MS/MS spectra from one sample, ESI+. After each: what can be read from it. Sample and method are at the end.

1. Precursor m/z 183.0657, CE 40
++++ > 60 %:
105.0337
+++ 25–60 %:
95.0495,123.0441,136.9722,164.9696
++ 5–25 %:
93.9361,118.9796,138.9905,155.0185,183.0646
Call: Ion formula probably C9H11O4+. The spectrum may be mixed. Elutes at 1.1 min.

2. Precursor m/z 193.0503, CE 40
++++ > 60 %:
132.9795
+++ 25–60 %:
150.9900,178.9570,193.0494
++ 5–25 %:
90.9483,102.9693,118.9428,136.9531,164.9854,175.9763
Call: Reads as calcium adduct ion (CaC5H12N3ONa+). (p = 0.52) The spectrum may be mixed. Elutes at 0.8 min.

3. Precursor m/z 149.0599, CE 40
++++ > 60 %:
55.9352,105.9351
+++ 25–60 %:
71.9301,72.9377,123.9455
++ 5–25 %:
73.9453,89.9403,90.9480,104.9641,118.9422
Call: Likely inorganic or metal-containing ion. (p = 0.80) The spectrum may be mixed. Elutes at 0.8 min.

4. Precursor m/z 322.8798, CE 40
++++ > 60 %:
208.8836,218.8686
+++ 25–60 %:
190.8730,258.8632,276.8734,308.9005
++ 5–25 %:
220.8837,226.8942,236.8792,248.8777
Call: Likely inorganic or metal-containing ion. (p = 0.80) The spectrum may be mixed. Elutes at 1.1 min.

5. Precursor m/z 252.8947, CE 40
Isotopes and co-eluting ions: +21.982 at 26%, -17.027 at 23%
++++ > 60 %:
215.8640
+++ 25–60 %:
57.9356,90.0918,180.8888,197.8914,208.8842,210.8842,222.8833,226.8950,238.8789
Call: Likely inorganic or metal-containing ion. (p = 0.80). Elutes at 0.9 min.

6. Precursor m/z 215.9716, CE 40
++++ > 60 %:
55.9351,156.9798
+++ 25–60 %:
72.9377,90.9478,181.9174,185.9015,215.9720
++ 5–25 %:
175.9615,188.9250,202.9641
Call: Likely inorganic or metal-containing ion. (p = 0.65) The spectrum may be mixed. Elutes at 1.0 min.

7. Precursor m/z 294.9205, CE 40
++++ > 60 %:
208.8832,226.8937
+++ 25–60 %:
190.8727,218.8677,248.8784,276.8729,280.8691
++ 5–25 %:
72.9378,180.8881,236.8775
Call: Likely inorganic or metal-containing ion. (p = 0.80) The spectrum may be mixed. Elutes at 0.9 min.

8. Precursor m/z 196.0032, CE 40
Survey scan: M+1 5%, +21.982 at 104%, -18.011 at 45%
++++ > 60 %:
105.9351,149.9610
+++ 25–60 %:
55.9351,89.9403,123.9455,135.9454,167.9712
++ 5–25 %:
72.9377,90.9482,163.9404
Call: Likely inorganic or metal-containing ion. (p = 0.80). Elutes at 1.1 min.

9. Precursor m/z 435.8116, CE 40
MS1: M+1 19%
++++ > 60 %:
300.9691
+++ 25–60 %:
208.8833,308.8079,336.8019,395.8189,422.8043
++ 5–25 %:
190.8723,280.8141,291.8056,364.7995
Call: Likely inorganic or metal-containing ion. (p = 0.80). Elutes at 1.1 min.

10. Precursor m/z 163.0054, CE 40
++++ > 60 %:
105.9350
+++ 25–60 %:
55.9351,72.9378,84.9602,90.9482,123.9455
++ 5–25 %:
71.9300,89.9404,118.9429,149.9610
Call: Likely inorganic or metal-containing ion. (p = 0.80) The spectrum may be mixed. Elutes at 1.0 min.

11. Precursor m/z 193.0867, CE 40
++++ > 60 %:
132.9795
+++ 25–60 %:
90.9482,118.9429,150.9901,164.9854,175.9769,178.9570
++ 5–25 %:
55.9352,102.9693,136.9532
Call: Reads as calcium adduct ion (CaC6H16N3Na+). (p = 0.57) The spectrum may be mixed. Elutes at 1.0 min.

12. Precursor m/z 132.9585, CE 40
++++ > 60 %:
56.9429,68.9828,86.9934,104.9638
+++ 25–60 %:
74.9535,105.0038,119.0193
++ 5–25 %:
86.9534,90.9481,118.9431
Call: Likely inorganic or metal-containing ion. (p = 0.80) The spectrum may be mixed. Elutes at 1.1 min.

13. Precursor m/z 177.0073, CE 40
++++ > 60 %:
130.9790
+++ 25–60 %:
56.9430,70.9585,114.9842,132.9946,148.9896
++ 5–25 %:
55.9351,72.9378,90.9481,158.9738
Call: Likely inorganic or metal-containing ion. (p = 0.80) The spectrum may be mixed. Elutes at 1.0 min.

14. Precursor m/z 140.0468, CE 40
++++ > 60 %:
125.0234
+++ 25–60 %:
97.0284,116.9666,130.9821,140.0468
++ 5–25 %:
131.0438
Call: Tentative formulas, best first: C3H11NO3P+ (51% of fragment height). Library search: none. The spectrum may be mixed. Elutes at 1.0 min.

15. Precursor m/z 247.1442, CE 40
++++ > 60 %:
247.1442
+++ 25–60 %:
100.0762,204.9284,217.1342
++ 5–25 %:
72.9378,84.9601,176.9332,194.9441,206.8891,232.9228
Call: Ion formula probably C14H19N2O2+. This spectrum alone may not be enough to confirm it. The spectrum may be mixed. Elutes at 1.1 min.

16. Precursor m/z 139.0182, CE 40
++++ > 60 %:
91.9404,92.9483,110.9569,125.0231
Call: Likely inorganic or metal-containing ion. (p = 0.65) The spectrum may be mixed. Elutes at 0.8 min.

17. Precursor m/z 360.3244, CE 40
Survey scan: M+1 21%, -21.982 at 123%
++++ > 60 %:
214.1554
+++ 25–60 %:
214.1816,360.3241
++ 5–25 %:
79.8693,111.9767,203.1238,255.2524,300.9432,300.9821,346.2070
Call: The ion is C22H43NNaO+. Another ion of the same compound would help confirm this. Much of the strong signal is not assigned to this ion. Elutes at 1.0 min.

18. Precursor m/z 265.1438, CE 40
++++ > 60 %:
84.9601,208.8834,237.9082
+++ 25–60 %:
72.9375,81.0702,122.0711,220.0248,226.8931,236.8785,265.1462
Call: Ion formula probably C15H21O4+. This spectrum alone may not be enough to confirm it. Much of the strong signal is not assigned to this ion. The spectrum may be mixed. Elutes at 0.8 min.

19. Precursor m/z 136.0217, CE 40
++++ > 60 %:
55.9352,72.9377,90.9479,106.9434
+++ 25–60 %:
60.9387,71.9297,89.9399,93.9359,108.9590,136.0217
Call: Likely inorganic or metal-containing ion. (p = 0.80) The spectrum may be mixed. Elutes at 0.9 min.

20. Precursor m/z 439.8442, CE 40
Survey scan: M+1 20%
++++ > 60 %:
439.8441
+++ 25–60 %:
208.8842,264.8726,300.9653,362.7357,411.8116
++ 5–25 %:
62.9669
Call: Likely inorganic or metal-containing ion. (p = 0.65). Elutes at 1.0 min.

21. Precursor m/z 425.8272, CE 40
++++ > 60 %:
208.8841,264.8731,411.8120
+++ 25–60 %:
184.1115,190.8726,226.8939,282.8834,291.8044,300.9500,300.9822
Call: Likely inorganic or metal-containing ion. (p = 0.65) The spectrum may be mixed. Elutes at 1.0 min.

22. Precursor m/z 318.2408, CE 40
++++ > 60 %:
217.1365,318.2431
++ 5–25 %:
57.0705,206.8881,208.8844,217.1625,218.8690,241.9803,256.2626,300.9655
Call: Fragments with one fitting formula: 57.0705 C4H9+. Formula: undetermined. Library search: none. Elutes at 0.9 min.

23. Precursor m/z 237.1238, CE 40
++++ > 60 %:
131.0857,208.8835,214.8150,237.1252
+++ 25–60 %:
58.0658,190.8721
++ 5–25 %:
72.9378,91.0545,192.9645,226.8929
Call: Ion formula probably C12H17N2O3+. Another ion of the same compound would help confirm this. The spectrum may be mixed. Elutes at 1.0 min.

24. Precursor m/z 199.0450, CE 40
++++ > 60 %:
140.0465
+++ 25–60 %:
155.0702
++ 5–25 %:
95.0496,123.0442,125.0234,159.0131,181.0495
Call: Formula: undetermined. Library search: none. The spectrum may be mixed. Elutes at 0.8 min.

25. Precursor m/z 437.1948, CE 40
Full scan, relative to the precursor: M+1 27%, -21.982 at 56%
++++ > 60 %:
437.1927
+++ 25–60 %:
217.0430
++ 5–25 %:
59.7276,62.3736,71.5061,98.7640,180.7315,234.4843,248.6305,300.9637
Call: Ion formula probably C24H30NaO6+. Another ion of the same compound would help confirm this. Elutes at 1.0 min.

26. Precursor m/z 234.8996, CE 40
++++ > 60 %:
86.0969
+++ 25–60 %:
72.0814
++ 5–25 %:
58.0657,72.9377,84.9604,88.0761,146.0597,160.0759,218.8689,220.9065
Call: Formula: undetermined. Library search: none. The spectrum may be mixed. Elutes at 1.1 min.

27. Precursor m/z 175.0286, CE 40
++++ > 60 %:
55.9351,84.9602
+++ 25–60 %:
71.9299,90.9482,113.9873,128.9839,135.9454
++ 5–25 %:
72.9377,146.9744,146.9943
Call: Likely inorganic or metal-containing ion. (p = 0.80) The spectrum may be mixed. Elutes at 0.9 min.

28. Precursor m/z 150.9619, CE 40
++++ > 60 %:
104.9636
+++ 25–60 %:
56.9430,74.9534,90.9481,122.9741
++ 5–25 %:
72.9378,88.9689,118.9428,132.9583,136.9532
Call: Likely inorganic or metal-containing ion. (p = 0.80) The spectrum may be mixed. Elutes at 1.0 min.

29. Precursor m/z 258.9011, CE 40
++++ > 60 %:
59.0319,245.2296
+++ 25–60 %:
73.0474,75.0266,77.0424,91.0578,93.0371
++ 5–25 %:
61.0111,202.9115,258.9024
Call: Formula: undetermined. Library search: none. The spectrum may be mixed. Elutes at 1.0 min.

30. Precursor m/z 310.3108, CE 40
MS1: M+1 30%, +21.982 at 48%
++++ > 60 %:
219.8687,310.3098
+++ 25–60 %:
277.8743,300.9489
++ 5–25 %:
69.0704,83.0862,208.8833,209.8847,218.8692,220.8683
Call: Ion formula probably C20H40NO+. May be an in-source fragment. Much of the strong signal is not assigned to this ion. Elutes at 1.0 min.

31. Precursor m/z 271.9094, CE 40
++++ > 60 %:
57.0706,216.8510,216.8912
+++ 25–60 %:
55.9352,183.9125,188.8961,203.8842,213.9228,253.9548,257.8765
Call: Likely inorganic or metal-containing ion. (p = 0.80) The spectrum may be mixed. Elutes at 1.0 min.

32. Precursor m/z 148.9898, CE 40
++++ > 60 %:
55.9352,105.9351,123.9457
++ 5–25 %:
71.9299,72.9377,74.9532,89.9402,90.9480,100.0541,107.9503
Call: Likely inorganic or metal-containing ion. (p = 0.80) The spectrum may be mixed. Elutes at 0.8 min.

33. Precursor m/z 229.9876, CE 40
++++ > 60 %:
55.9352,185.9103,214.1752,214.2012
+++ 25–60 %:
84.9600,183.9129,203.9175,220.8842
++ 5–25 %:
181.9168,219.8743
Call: Likely inorganic or metal-containing ion. (p = 0.65) The spectrum may be mixed. Elutes at 1.0 min.

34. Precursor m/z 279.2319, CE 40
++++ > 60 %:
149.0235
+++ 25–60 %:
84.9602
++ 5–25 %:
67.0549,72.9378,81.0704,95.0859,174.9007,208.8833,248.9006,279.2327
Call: Ion formula probably C18H31O2+. Much of the strong signal is not assigned to this ion. The spectrum may be mixed. Elutes at 1.1 min.

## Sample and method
Species: Triticum aestivum
MS platform: Thermo Q Exactive HF-X Orbitrap
Run details: material: grain; extract: 80% methanol; strain: Zhengmai 7698; method: positive polarity, C18; cultivar: ZM7698; sample source: wheat grains
Dataset: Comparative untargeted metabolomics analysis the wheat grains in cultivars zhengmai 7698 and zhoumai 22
